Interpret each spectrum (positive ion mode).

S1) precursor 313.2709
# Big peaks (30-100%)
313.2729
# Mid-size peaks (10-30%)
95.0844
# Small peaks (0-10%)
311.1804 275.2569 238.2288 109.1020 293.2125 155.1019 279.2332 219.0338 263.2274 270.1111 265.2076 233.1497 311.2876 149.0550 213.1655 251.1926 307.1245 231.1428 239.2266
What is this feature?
Best ion formula, uncertain: C19H37O3+. This scan alone may not settle the call. Eluted at 7.2 min.

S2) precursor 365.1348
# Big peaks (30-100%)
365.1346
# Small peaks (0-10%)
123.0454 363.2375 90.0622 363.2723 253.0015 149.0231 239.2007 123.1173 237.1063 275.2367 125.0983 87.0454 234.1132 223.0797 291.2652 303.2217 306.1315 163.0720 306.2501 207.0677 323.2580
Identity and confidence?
Best ion formula, uncertain: C20H22NaO5+. Another ion of the same compound would help confirm this. Eluted at 7.2 min.

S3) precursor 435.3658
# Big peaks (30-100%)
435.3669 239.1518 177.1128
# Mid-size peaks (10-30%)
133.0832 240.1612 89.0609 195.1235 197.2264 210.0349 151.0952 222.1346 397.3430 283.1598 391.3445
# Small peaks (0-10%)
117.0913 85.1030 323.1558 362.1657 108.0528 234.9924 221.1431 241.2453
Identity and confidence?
C24H51O6+; most likely C24H50O6 as [M+H]+. No structure assigned. Eluted at 7.4 min.

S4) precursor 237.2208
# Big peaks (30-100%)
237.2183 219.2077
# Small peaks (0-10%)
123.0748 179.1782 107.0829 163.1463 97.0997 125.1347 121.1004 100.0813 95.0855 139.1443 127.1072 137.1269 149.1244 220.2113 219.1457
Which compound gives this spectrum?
Small ions: 97.0997 C7H13+, 95.0855 C7H11+. Eluted at 7.2 min.

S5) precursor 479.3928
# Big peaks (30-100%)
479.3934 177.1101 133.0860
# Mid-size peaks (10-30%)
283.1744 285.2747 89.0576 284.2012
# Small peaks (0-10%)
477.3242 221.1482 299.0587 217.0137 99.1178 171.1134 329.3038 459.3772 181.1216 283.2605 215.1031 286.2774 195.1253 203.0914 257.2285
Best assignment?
Best ion formula, uncertain: C26H55O7+. Eluted at 7.4 min.

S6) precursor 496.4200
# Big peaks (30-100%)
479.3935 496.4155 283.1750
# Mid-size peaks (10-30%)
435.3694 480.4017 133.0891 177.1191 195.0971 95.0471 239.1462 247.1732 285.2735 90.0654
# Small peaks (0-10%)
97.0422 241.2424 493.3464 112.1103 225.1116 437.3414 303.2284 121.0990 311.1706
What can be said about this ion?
Best ion formula, uncertain: C26H58NO7+. This scan alone may not settle the call. (p = 0.74). Eluted at 7.4 min.
Fragment ions: 496.4155: C26H58NO7+ precursor; 479.3935: C26H55O7+; 435.3694: C24H51O6+; 283.1750: C12H27O7+

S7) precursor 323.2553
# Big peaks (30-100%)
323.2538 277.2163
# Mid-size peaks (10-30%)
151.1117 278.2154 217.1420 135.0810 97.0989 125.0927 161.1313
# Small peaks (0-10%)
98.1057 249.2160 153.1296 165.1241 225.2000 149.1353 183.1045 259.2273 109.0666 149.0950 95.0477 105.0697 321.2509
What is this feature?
Formula candidates: C20H35O3+ (46% of fragment height). Top candidate: [M+H]+ of C20H34O3. Under C20H35O3+: peaks explained: 277.2163 C18H29O2+, 259.2273 C15H31O3+, 161.1313 C12H17+, 151.1117 C10H15O+, 149.0950 C10H13O+, 135.0810 C9H11O+, 105.0697 C8H9+, 95.0477 C6H7O+. Eluted at 7.3 min.

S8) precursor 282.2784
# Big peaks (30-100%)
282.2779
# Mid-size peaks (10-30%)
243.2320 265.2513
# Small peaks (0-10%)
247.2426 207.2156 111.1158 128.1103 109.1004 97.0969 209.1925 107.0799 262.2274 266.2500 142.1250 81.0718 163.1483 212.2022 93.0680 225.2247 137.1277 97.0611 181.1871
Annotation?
The ion is C18H36NO+. Eluted at 7.3 min.

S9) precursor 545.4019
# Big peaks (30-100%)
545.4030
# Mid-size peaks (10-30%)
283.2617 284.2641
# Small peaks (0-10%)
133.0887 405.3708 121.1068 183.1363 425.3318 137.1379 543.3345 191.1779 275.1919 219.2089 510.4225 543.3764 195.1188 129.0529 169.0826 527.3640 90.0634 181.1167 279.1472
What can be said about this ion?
Best ion formula, uncertain: C28H58NaO8+. Another ion of the same compound would help confirm this. Eluted at 7.4 min.

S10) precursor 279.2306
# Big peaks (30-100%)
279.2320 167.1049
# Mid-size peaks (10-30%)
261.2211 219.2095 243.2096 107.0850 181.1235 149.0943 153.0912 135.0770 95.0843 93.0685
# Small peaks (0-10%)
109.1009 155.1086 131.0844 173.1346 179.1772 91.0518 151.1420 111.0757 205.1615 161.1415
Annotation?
The ion is C18H31O2+. Class: Fatty Acyls. (p = 1.00). Eluted at 7.2 min.
Fragment ions: 279.2320: C18H31O2+ precursor; 261.2211: C18H29O+; 243.2096: C18H27+; 219.2095: C16H27+; 181.1235: C11H17O2+; 153.0912: C9H13O2+; 131.0844: C10H11+; 109.1009: C8H13+; 107.0850: C8H11+; 95.0843: C7H11+; 93.0685: C7H9+

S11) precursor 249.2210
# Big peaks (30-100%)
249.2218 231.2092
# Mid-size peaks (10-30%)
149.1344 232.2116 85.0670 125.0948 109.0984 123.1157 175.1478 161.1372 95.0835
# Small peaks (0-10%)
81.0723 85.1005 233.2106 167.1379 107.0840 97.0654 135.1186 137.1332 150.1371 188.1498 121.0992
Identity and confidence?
C17H29O+; most likely C17H28O as [M+H]+. No structure assigned. This scan alone may not settle the call. (p = 0.74). Eluted at 7.4 min.
Fragment ions: 249.2218: C17H29O+ precursor; 231.2092: C17H27+; 175.1478: C13H19+; 137.1332: C10H17+; 125.0948: C8H13O+; 123.1157: C9H15+; 107.0840: C8H11+; 97.0654: C6H9O+; 85.1005: C6H13+
Ranked candidates for C17H28O [M+H]+: sterol, OC1CCC2C(CCC3C4CCCC4CCC23)C1, p=0.12; C=C(C=CC)CC1OC1(C)C1CCCCC1(C)C, p=0.10; 2-(4-methylcyclohexyl)adamantan-2-ol, CC1CCC(C2(O)C3CC4CC(C3)CC2C4)CC1, p=0.05; something else, p=0.73

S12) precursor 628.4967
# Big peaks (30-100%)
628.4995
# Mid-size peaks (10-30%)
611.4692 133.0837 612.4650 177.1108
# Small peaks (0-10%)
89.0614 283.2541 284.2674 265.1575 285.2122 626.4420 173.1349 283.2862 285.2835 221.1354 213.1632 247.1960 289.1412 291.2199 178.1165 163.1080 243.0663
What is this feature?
Best ion formula, uncertain: C32H70NO10+. This scan alone may not settle the call. Eluted at 7.3 min.

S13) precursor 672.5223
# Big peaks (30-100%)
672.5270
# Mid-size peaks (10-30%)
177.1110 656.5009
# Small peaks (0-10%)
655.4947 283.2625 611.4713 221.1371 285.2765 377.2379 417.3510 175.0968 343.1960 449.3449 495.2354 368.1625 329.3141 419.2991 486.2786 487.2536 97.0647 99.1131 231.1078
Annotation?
The ion is C34H74NO11+. This scan alone may not settle the call. Eluted at 7.3 min.

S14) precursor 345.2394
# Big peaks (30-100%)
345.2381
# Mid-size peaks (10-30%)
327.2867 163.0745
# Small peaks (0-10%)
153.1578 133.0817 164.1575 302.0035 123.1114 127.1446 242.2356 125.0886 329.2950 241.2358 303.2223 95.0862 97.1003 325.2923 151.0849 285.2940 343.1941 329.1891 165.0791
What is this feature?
The ion is C20H34NaO3+. Another ion of the same compound would help confirm this. Eluted at 7.3 min.

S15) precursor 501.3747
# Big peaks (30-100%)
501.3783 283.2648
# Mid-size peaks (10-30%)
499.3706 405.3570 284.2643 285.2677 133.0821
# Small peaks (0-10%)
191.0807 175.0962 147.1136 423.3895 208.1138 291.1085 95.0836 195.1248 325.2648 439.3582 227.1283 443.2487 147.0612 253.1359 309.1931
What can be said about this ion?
C26H54NaO7+; most likely C26H54O7 as [M+Na]+. No structure assigned. Another ion of the same compound would help confirm this. (p = 0.75). Eluted at 7.4 min.
Fragment ions: 501.3783: C26H54NaO7+ precursor; 405.3570: C23H49O5+; 283.2648: C18H35O2+; 227.1283: C12H19O4+; 175.0962: C8H15O4+

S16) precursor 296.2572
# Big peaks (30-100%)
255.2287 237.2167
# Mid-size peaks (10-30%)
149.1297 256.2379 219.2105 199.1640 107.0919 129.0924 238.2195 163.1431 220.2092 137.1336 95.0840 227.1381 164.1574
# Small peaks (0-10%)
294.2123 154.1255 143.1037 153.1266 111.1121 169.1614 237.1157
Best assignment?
Best ion formula, uncertain: C18H34NO2+. This scan alone may not settle the call. Much of the strong signal is not assigned to this ion. Eluted at 7.2 min.

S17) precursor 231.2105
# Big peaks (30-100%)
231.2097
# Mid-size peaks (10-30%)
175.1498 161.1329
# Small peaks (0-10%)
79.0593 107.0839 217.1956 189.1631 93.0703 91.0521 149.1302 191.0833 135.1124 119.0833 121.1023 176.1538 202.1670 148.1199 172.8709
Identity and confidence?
Best ion formula, uncertain: C17H27+. Eluted at 7.4 min.

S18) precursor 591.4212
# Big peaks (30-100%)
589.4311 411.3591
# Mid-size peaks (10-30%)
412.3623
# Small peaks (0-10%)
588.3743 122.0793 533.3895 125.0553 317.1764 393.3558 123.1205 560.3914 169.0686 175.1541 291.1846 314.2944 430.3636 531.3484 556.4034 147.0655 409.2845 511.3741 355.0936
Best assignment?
Best ion formula, uncertain: C35H59O7+. This scan alone may not settle the call. Eluted at 7.3 min.

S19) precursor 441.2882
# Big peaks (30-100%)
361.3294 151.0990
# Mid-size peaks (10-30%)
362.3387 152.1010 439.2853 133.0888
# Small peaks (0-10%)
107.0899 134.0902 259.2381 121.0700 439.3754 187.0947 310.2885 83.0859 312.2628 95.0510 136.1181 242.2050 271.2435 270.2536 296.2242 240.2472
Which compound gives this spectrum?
Best ion formula, uncertain: C21H45O7S+. This scan alone may not settle the call. Eluted at 7.3 min.

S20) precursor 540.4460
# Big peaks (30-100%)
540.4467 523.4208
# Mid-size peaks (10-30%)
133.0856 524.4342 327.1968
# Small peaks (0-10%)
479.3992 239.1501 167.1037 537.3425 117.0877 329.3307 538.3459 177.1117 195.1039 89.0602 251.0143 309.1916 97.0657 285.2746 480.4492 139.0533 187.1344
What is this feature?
Best ion formula, uncertain: C28H62NO8+. (p = 0.58). Eluted at 7.4 min.
Fragment ions: 540.4467: C28H62NO8+ precursor; 523.4208: C28H59O8+; 239.1501: C10H23O6+; 139.0533: C11H7+; 97.0657: C6H9O+
Ranked candidates for C28H58O8 [M+NH4]+: CCCCCCCCCCCCCCOCCOCCOCCOCCOCCOCCOCCO, p=0.38; something else, p=0.62

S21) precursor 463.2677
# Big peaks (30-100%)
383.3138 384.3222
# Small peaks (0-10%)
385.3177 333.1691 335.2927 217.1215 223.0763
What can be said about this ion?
Tentatively 2-[2-(2-pentadecoxyethoxy)ethoxy]ethyl hydrogen sulfate, CCCCCCCCCCCCCCCOCCOCCOCCOS(=O)(=O)O or a related isomer (C21H44O7S, [M+Na]+). (p = 0.69). Eluted at 7.3 min.
Fragment ions: 383.3138: C21H44NaO4+
Ranked candidates for C21H44O7S [M+Na]+: 2-[2-(2-pentadecoxyethoxy)ethoxy]ethyl hydrogen sulfate, CCCCCCCCCCCCCCCOCCOCCOCCOS(=O)(=O)O, p=0.69; something else, p=0.31

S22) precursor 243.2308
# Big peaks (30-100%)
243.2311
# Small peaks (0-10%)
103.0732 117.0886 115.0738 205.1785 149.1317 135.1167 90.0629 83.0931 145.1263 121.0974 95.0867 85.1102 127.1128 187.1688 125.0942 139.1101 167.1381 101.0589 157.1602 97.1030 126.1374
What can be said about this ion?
C15H31O2+; most likely C15H30O2 as [M+H]+. No structure assigned. Eluted at 7.3 min.

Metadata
Organism: Homo sapiens
Instrument: maXis
Preparation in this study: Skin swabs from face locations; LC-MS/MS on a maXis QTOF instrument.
Treatment: Colgate facial cleanser
Material: facial skin swab
Time: day 1, 8 hours after first use
Dataset: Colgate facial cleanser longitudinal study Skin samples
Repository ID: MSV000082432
